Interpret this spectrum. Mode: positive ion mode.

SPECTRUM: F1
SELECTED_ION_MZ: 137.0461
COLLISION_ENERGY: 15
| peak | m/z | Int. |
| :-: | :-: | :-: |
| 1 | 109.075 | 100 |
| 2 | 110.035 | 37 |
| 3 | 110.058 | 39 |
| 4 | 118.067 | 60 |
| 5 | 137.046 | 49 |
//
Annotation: Best ion formula, uncertain: C5H5N4O+. Some main peaks are unassigned, so the spectrum may be mixed. Retention time: 1.9 min.

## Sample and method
Instrument: Waters SYNAPT G2-S
